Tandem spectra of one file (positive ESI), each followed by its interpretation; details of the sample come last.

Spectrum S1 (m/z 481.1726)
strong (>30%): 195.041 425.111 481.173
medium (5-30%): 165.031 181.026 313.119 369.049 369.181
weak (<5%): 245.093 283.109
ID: Ranked ion formulas (unconfirmed): C20H35O9P2+ (97% of fragment height); C25H31NaO6P+ (97% of fragment height). Losses from the precursor: C4H8 to 425.111. Elutes at 5.2 min.

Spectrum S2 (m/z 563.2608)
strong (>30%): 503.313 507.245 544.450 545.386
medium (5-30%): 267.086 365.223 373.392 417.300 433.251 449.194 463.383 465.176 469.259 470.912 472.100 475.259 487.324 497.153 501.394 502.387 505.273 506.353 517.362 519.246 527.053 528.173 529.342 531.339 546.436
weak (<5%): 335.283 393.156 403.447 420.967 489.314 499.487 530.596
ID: Best ion formula, uncertain: C34H35N4O4+. This scan alone may not settle the call. Much of the strong signal is not assigned to this ion. Elutes at 5.0 min.

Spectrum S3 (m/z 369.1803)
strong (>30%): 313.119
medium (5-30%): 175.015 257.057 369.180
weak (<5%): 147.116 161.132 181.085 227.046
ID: Best ion formula, uncertain: C21H25N2O4+. This scan alone may not settle the call. Elutes at 4.8 min.

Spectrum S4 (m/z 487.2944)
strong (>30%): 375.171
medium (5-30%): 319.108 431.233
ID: [M+H]+ of C29H43O4P; best candidate, uncertain: CC(C)(C)c1cc2c(c(C(C)(C)C)c1)OP(=O)(O)Oc1c(cc(C(C)(C)C)cc1C(C)(C)C)C2. Likely class: Organic phosphoric acids and derivatives. Confidence 0.54. Elutes at 5.1 min.
Candidates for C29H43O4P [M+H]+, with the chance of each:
- CC(C)(C)c1cc2c(c(C(C)(C)C)c1)OP(=O)(O)Oc1c(cc(C(C)(C)C)cc1C(C)(C)C)C2 (0.54)
- CC(C)(C)c1ccc2c(C(C)(C)C)c1Cc1c(C(C)(C)C)ccc(c1C(C)(C)C)OP(=O)(O)O2 (0.04)
- COP1(=O)Oc2c(cc(C(C)(C)C)cc2C(C)(C)C)-c2cc(C(C)(C)C)cc(C(C)(C)C)c2O1 (0.04)
- CC(C)(C)c1cc2c(c(C(C)(C)C)c1)Cc1c(cc(C(C)(C)C)cc1C(C)(C)C)OP(=O)(O)O2 (0.04)
- not listed (0.34)
Fragment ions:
- 431.233 = C25H36O4P+ (loss of C4H8)
- 375.171 = C21H28O4P+
- 319.108 = C17H20O4P+

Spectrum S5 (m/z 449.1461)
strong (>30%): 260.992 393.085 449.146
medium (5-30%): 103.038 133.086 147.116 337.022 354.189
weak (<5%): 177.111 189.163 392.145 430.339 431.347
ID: Ranked ion formulas (unconfirmed): C20H25N4O6S+ (74% of fragment height). Top candidate: [M+H]+ of C20H24N4O6S. Under C20H25N4O6S+: fragments: 393.085 C16H17N4O6S+, 337.022 C12H9N4O6S+, 260.992 C6H5N4O6S+, 177.111 C8H17O4+, 147.116 C11H15+, 133.086 C6H13O3+, 103.038 C4H7O3+. Losses from the precursor: C4H8 to 393.085. Elutes at 4.6 min.

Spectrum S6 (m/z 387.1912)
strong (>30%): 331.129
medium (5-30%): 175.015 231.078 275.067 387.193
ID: Ranked ion formulas (unconfirmed): C19H32O6P+ (100% of fragment height). Top candidate: [M+H]+ of C19H31O6P. Under C19H32O6P+: fragment formulas: 331.129 C15H24O6P+, 275.067 C11H16O6P+, 231.078 C10H16O4P+, 175.015 C6H8O4P+. Losses from the precursor: C4H8 to 331.129. Elutes at 4.4 min.

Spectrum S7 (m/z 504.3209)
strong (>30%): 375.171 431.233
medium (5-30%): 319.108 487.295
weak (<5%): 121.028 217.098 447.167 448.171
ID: Best ion formula, uncertain: C29H47NO4P+. Confidence 0.59. Elutes at 5.1 min.
Candidates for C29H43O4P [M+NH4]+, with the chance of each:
- CC(C)(C)c1cc2c(c(C(C)(C)C)c1)OP(=O)(O)Oc1c(cc(C(C)(C)C)cc1C(C)(C)C)C2 (0.47)
- not listed (0.53)
Fragment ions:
- 487.295 = C29H44O4P+ (loss of NH3)
- 431.233 = C25H36O4P+ (loss of C4H11N)
- 375.171 = C21H28O4P+
- 319.108 = C17H20O4P+
- 217.098 = C10H18O3P+

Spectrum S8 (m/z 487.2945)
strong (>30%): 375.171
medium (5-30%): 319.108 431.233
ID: [M+H]+ of C29H43O4P; best candidate, uncertain: CC(C)(C)c1cc2c(c(C(C)(C)C)c1)OP(=O)(O)Oc1c(cc(C(C)(C)C)cc1C(C)(C)C)C2. Likely class: Organic phosphoric acids and derivatives. Confidence 0.54. Elutes at 5.5 min.
Candidates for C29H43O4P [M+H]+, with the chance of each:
- CC(C)(C)c1cc2c(c(C(C)(C)C)c1)OP(=O)(O)Oc1c(cc(C(C)(C)C)cc1C(C)(C)C)C2 (0.54)
- CC(C)(C)c1ccc2c(C(C)(C)C)c1Cc1c(C(C)(C)C)ccc(c1C(C)(C)C)OP(=O)(O)O2 (0.04)
- COP1(=O)Oc2c(cc(C(C)(C)C)cc2C(C)(C)C)-c2cc(C(C)(C)C)cc(C(C)(C)C)c2O1 (0.04)
- CC(C)(C)c1cc2c(c(C(C)(C)C)c1)Cc1c(cc(C(C)(C)C)cc1C(C)(C)C)OP(=O)(O)O2 (0.04)
- not listed (0.34)
Fragment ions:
- 431.233 = C25H36O4P+ (loss of C4H8)
- 375.171 = C21H28O4P+
- 319.108 = C17H20O4P+

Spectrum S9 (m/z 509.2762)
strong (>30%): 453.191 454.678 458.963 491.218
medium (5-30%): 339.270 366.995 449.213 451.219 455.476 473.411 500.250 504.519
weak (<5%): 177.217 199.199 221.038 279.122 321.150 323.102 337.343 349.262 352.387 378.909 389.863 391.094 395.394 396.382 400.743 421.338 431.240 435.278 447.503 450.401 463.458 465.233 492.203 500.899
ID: The ion is C29H43NaO4P+. This ion alone may not settle the call. Elutes at 5.8 min.

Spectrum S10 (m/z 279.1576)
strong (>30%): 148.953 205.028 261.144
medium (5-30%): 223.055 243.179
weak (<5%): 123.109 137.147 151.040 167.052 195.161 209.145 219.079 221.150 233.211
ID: The ion is C16H23O4+. This scan alone may not settle the call. Much of the strong signal is not assigned to this ion. Elutes at 5.9 min.

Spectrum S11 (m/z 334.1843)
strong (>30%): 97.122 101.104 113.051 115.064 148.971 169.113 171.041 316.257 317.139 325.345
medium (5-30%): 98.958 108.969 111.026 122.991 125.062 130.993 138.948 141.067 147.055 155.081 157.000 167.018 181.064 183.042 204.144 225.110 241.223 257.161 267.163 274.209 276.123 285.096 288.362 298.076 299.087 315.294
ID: Best ion formula, uncertain: C15H28NO7+. This scan alone may not settle the call. Much of the strong signal is not assigned to this ion. Elutes at 5.3 min.

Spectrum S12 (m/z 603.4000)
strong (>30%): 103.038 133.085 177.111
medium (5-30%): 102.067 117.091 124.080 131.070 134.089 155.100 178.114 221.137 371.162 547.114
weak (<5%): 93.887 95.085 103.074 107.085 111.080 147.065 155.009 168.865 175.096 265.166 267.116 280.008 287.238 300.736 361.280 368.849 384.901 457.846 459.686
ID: Small ions: 133.085 C6H13O3+, 131.070 C6H11O3+, 117.091 C6H13O2+, 103.038 C4H7O3+. Often a marker: 133.085 (polyethylene glycol unit); isomers are possible. Elutes at 5.0 min.

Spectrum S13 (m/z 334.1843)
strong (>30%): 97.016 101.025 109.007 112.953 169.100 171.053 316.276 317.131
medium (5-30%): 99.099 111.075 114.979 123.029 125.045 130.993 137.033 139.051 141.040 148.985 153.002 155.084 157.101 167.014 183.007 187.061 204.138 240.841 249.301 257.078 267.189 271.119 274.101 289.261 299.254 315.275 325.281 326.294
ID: The ion is C15H28NO7+. This scan alone may not settle the call. Much of the strong signal is not assigned to this ion. Elutes at 4.7 min.

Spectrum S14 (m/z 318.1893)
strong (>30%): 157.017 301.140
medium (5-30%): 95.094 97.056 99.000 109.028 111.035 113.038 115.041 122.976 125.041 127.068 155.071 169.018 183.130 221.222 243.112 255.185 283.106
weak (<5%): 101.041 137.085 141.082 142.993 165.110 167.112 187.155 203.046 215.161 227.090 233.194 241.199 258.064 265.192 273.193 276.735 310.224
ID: The ion is C15H28NO6+. This scan alone may not settle the call. Much of the strong signal is not assigned to this ion. Elutes at 4.4 min.

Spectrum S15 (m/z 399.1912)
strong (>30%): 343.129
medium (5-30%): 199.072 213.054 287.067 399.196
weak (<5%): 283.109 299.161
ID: Ranked ion formulas (unconfirmed): C20H32O6P+ (92% of fragment height). Top candidate: [M+H]+ of C20H31O6P. Under C20H32O6P+: main product ions: 343.129 C16H24O6P+, 287.067 C12H16O6P+, 213.054 C13H9O3+, 199.072 C6H16O5P+. Losses from the precursor: C4H8 to 343.129. Elutes at 5.2 min.

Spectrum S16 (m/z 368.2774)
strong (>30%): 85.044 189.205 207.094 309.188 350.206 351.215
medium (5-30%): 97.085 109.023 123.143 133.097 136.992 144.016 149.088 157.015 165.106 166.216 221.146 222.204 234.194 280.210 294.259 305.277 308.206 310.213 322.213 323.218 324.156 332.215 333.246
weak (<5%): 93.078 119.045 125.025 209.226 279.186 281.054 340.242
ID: Best ion formula, uncertain: C21H38NO4+. Much of the strong signal is not assigned to this ion. Elutes at 4.3 min.

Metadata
Organism: Homo sapiens
Mass spectrometer: LTQ Velos ETD
Sample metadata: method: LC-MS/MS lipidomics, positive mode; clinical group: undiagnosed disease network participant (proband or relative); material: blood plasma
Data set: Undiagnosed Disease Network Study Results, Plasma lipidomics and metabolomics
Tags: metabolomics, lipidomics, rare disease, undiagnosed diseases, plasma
